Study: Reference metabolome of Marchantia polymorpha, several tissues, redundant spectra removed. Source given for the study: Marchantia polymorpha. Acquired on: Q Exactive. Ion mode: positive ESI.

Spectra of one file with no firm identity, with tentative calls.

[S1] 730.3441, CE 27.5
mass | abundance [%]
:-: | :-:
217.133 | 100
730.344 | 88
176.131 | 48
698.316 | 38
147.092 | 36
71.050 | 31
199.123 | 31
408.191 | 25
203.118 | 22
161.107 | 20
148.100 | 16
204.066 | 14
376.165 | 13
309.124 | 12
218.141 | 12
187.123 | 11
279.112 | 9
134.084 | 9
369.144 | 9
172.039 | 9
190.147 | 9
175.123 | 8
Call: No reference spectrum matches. Formula: undetermined. Fragments with one fitting formula: 161.107 C10H13N2+, 147.092 C9H11N2+, 71.050 C4H7O+.

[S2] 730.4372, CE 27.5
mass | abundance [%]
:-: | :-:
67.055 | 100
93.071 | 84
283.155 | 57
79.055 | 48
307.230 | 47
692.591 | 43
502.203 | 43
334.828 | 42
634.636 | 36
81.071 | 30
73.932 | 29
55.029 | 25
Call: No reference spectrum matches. Formula: undetermined. Fragments with one fitting formula: 93.071 C7H9+, 79.055 C6H7+, 55.029 C2H3N2+.

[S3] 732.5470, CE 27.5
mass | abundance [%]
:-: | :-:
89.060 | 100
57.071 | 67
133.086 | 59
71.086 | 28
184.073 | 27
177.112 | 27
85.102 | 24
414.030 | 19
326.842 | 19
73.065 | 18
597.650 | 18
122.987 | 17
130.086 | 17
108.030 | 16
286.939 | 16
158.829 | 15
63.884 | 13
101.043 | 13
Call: [M+NH4]+ of C36H74O13; a weak lead is CCCCCCCCCCCCOCCOCCOCCOCCOCCOCCOCCOCCOCCOCCOCCOCCO or something close to it. Class: Organooxygen compounds.
Peak assignments: 57.071: C4H9+; 71.086: C5H11+; 73.065: C4H9O+; 85.102: C6H13+; 89.060: C4H9O2+; 133.086: C6H13O3+; 177.112: C8H17O4+; 184.073: C9H12O4+•
Structure candidates for C36H74O13 [M+NH4]+, most likely first: CCCCCCCCCCCCOCCOCCOCCOCCOCCOCCOCCOCCOCCOCCOCCOCCO: 51%; other: 49%

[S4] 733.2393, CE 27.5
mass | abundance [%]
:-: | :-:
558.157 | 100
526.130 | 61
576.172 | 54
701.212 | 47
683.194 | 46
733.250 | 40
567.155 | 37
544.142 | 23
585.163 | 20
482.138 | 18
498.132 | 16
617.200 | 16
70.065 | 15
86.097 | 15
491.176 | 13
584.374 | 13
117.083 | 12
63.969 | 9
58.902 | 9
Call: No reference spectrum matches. Formula: undetermined. Fragments with one fitting formula: 86.097 C5H12N+, 70.065 C4H8N+. Commonly read as 86.097 (leucine or isoleucine immonium), 70.065 (proline immonium), though other structures fit.

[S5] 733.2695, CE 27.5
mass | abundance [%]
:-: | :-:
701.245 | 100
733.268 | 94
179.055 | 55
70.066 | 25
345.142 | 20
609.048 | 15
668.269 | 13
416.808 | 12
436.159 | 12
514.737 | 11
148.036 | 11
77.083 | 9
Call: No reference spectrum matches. Ranked ion formulas (unconfirmed): C35H42N4NaO12+ (63% of fragment height). Losses from the precursor: CH4O to 701.245.

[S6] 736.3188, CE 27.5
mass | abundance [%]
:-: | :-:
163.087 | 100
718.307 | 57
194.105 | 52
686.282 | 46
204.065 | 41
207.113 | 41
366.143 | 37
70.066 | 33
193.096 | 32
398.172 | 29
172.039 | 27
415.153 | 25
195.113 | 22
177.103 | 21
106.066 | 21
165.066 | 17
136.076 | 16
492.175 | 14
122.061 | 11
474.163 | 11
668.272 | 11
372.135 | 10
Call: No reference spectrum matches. Ranked ion formulas (unconfirmed): C41H44ClFN7O3+ (100% of fragment height); C38H47FN5O7S+ (100% of fragment height). Fragments with one fitting formula: 165.066 C8H9N2O2+, 163.087 C9H11N2O+, 136.076 C8H10NO+, 122.061 C7H8NO+, 106.066 C7H8N+, 70.066 C4H8N+. Commonly read as 136.076 (tyrosine immonium), 70.066 (proline immonium), though other structures fit.

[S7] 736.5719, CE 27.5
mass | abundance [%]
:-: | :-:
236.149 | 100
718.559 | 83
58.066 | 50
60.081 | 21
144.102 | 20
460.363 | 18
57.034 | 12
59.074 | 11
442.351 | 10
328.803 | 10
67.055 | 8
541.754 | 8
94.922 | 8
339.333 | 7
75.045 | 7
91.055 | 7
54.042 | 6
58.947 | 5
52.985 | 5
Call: Ion formula probably C43H78NO8+.
Peak assignments: 57.034: C3H5O+; 67.055: C5H7+; 75.045: C3H7O2+; 91.055: C7H7+; 236.149: C10H22NO5+; 460.363: C25H50NO6+

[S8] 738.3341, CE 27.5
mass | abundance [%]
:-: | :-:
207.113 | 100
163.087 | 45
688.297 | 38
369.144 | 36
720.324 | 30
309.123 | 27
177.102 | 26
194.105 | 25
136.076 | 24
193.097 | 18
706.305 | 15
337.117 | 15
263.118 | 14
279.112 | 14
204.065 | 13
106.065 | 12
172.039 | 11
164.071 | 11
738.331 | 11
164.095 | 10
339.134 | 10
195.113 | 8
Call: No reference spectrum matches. Formula: undetermined. Losses from the precursor: H2O to 720.324. Fragments with one fitting formula: 163.087 C9H11N2O+, 136.076 C8H10NO+, 106.065 C7H8N+. Commonly read as 136.076 (tyrosine immonium), though other structures fit.

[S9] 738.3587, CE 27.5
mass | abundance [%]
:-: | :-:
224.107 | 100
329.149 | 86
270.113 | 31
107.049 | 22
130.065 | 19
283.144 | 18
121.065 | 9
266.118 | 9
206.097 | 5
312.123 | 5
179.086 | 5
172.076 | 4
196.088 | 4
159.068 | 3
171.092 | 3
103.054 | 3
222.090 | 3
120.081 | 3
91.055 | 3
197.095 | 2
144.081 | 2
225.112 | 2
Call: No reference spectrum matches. Formula: undetermined. Fragments with one fitting formula: 130.065 C9H8N+, 121.065 C8H9O+, 107.049 C7H7O+. Commonly read as 130.065 (indole methylene), though other structures fit.

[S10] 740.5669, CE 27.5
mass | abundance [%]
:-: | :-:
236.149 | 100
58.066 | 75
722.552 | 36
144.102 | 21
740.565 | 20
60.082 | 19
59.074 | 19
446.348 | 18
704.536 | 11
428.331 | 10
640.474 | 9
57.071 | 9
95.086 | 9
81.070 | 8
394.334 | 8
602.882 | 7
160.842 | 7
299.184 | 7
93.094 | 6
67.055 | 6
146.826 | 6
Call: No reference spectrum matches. Formula: undetermined. Fragments with one fitting formula: 144.102 C7H14NO2+, 95.086 C7H11+, 81.070 C6H9+, 67.055 C5H7+.

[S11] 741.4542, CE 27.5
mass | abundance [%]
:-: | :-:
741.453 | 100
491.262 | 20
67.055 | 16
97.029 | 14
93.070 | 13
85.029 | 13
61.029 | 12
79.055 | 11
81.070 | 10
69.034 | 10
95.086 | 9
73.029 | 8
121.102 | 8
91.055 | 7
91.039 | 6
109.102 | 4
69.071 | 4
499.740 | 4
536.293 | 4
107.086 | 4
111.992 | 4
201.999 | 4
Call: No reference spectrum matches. Formula: undetermined. Fragments with one fitting formula: 121.102 C9H13+, 109.102 C8H13+, 107.086 C8H11+, 97.029 C5H5O2+, 95.086 C7H11+, 93.070 C7H9+, 91.055 C7H7+, 91.039 C3H7O3+, 85.029 C4H5O2+, 81.070 C6H9+, 79.055 C6H7+, 69.034 C4H5O+. Commonly read as 91.055 (benzyl or tropylium), though other structures fit.

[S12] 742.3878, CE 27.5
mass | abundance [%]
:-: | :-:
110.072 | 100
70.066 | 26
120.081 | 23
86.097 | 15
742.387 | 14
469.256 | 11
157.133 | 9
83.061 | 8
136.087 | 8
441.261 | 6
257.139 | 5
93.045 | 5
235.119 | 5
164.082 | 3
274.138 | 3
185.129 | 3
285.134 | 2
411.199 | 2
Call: Ion formula probably C35H52N9O9+.
Peak assignments: 70.066: C4H8N+; 83.061: C4H7N2+; 86.097: C5H12N+; 93.045: C5H5N2+; 110.072: C5H8N3+; 120.081: C8H10N+; 136.087: C7H10N3+; 157.133: C8H17N2O+; 257.139: C13H21O5+; 742.387: C35H52N9O9+ (precursor)

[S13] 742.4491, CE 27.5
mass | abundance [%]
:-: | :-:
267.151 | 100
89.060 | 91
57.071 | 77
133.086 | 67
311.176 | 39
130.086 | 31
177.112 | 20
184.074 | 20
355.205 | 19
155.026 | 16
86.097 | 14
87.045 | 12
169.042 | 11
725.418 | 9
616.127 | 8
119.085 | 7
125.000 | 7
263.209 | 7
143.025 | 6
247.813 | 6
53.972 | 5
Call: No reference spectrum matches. Formula: undetermined. Fragments with one fitting formula: 133.086 C6H13O3+, 130.086 C6H12NO2+, 119.085 C9H11+, 89.060 C4H9O2+, 86.097 C5H12N+. Commonly read as 133.086 (polyethylene glycol unit), 89.060 (polyethylene glycol unit), though other structures fit.

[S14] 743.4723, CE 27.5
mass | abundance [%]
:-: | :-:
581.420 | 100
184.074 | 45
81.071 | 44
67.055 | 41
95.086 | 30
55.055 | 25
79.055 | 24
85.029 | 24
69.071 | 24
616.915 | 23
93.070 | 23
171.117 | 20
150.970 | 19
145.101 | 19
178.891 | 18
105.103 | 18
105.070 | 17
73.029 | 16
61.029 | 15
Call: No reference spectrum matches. Formula: undetermined. Losses from the precursor: C6H10O5 to 581.420. Fragments with one fitting formula: 171.117 C13H15+, 145.101 C11H13+, 105.103 C4H13N2O+, 105.070 C8H9+, 95.086 C7H11+, 93.070 C7H9+, 85.029 C4H5O2+, 79.055 C6H7+, 61.029 C2H5O2+.

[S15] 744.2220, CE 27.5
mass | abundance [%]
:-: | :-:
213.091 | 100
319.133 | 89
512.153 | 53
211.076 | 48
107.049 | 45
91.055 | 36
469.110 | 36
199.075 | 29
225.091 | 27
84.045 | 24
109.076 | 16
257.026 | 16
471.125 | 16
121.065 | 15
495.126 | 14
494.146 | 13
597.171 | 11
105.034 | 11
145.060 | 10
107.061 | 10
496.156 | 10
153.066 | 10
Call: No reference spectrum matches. Ranked ion formulas (unconfirmed): C30H34N9O14+ (94% of fragment height). Fragments with one fitting formula: 153.066 C7H9N2O2+, 121.065 C8H9O+, 109.076 C6H9N2+, 107.061 C6H7N2+, 107.049 C7H7O+, 91.055 C7H7+, 84.045 C4H6NO+. Commonly read as 91.055 (benzyl or tropylium), 84.045 (glutamate or glutamine fragment), though other structures fit.

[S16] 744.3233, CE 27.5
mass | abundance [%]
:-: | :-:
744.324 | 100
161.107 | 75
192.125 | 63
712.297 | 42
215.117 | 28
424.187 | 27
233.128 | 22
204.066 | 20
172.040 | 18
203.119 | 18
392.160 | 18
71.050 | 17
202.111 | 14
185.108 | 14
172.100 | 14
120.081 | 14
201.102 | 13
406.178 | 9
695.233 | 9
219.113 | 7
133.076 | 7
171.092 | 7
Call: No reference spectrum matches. Formula: undetermined. Fragments with one fitting formula: 171.092 C11H11N2+, 161.107 C10H13N2+, 120.081 C8H10N+, 71.050 C4H7O+. Commonly read as 120.081 (phenylalanine immonium), though other structures fit.

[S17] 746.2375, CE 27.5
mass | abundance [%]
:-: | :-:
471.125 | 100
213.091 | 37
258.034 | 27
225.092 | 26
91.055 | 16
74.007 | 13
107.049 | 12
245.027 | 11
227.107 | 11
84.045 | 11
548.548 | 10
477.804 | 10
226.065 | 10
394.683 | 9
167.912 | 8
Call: Ion formula probably C38H40N3O11S+.
Peak assignments: 74.007: C2H4NS+; 84.045: C4H6NO+; 91.055: C7H7+; 107.049: C7H7O+; 226.065: C9H12N3O2S+; 245.027: C13H9O3S+; 471.125: C31H19O5+

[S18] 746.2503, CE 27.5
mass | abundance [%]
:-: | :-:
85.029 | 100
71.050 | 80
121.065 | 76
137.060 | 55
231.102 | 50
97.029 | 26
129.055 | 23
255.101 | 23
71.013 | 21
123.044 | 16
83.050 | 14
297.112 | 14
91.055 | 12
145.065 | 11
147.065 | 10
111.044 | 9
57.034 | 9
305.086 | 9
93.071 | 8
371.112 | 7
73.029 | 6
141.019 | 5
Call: C32H44NO19+; most likely C32H40O19 as [M+NH4]+. No structure assigned.
Peak assignments: 57.034: C3H5O+; 71.013: C3H3O2+; 71.050: C4H7O+; 73.029: C3H5O2+; 83.050: C5H7O+; 85.029: C4H5O2+; 91.055: C7H7+; 93.071: C7H9+; 97.029: C5H5O2+; 111.044: C6H7O2+; 121.065: C8H9O+; 123.044: C7H7O2+; 129.055: C6H9O3+; 137.060: C8H9O2+; 141.019: C6H5O4+; 145.065: C10H9O+; 147.065: C6H11O4+; 231.102: C14H15O3+; 297.112: C18H17O4+

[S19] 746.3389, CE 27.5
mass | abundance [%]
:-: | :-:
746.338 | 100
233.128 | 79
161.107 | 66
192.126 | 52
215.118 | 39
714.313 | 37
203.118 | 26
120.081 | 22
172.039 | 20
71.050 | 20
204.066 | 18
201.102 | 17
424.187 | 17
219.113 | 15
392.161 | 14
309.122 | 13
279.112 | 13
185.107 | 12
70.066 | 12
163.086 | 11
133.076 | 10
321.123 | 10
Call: Ion formula probably C39H48N5O10+.
Peak assignments: 70.066: C4H8N+; 71.050: C4H7O+; 120.081: C8H10N+; 133.076: C8H9N2+; 161.107: C10H13N2+; 163.086: C9H11N2O+; 172.039: C10H6NO2+; 185.107: C12H13N2+; 192.126: C9H14N5+; 201.102: C12H13N2O+; 203.118: C12H15N2O+; 204.066: C11H10NO3+; 215.118: C13H15N2O+; 219.113: C12H15N2O2+; 233.128: C11H15N5O+•; 279.112: C15H13N5O+•; 321.123: C19H17N2O3+; 392.161: C22H22N3O4+; 424.187: C23H26N3O5+; 714.313: C38H44N5O9+ loss of CH4O; 746.338: C39H48N5O10+ (precursor)

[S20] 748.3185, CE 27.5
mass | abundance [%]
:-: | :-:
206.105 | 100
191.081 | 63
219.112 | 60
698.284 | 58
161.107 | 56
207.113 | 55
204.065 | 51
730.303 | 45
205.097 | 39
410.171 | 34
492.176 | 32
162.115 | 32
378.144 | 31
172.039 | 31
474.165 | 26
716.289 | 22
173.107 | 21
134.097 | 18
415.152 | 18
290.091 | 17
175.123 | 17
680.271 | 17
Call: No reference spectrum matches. Formula: undetermined. Fragments with one fitting formula: 173.107 C11H13N2+, 134.097 C9H12N+.

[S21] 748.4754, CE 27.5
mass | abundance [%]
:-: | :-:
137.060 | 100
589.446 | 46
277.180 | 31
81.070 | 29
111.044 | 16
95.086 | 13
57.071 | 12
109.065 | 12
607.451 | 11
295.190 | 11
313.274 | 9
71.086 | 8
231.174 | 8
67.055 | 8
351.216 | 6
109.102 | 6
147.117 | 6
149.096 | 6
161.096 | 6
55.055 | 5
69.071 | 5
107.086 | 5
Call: Ion formula probably C38H71NO11P+.
Peak assignments: 55.055: C4H7+; 57.071: C4H9+; 67.055: C5H7+; 69.071: C5H9+; 71.086: C5H11+; 81.070: C6H9+; 95.086: C7H11+; 107.086: C8H11+; 109.065: C7H9O+; 109.102: C8H13+; 111.044: C6H7O2+; 137.060: C8H9O2+; 147.117: C11H15+; 149.096: C10H13O+; 161.096: C11H13O+; 231.174: C16H23O+; 277.180: C17H25O3+; 313.274: C19H37O3+; 607.451: C36H64O5P+

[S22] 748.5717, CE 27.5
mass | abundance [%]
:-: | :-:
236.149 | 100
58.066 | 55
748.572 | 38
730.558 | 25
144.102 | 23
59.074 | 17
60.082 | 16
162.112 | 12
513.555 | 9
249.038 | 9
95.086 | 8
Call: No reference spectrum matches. Formula: undetermined. Fragments with one fitting formula: 144.102 C7H14NO2+, 95.086 C7H11+.
